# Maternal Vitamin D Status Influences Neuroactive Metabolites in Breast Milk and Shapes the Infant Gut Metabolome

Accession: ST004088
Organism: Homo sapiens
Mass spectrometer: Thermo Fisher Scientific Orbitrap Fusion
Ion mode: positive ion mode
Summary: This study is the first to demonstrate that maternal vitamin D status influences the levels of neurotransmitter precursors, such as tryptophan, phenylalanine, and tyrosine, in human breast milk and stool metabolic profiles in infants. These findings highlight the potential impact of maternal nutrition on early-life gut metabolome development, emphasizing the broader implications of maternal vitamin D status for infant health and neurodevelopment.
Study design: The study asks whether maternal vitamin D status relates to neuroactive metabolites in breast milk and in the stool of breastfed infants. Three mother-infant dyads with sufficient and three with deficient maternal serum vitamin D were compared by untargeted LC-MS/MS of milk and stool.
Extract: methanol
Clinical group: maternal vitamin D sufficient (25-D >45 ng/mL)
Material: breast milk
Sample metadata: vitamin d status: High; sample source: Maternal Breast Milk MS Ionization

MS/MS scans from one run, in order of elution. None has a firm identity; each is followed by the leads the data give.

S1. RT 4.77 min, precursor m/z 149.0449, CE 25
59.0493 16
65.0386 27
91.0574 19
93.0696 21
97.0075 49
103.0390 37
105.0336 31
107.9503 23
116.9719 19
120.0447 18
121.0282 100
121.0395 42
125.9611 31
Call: Mass differences fit CH2O2 to 103.0390. Low-mass fragments fit 103.0390 C4H7O3+, 59.0493 C3H7O+. No formula scored well. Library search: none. The spectrum may be mixed.

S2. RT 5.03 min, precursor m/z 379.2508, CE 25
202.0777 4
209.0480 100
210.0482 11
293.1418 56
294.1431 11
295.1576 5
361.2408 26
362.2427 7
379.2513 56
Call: Mass differences fit H2O to 361.2408. Candidate ion formulas, none certain: C19H39O5S+ 0.88. If right, neutral C19H38O5S, [M+H]+. If C19H39O5S+: peaks explained: 361.2408 C19H37O4S+, 295.1576 C13H27O5S+, 293.1418 C13H25O5S+, 209.0480 C7H13O5S+. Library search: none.

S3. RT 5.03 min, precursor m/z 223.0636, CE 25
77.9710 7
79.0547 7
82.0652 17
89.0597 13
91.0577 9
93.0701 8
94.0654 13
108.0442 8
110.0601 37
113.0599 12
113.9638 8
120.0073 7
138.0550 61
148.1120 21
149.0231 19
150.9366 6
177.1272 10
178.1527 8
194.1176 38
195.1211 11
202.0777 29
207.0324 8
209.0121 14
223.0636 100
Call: Low-mass fragments fit 113.0599 C6H9O2+, 110.0601 C6H8NO+, 108.0442 C6H6NO+, 94.0654 C6H8N+, 93.0701 C7H9+, 89.0597 C4H9O2+, 82.0652 C5H8N+, 79.0547 C6H7+. Commonly read as 89.0597 (polyethylene glycol unit), though other structures fit. No formula scored well. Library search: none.
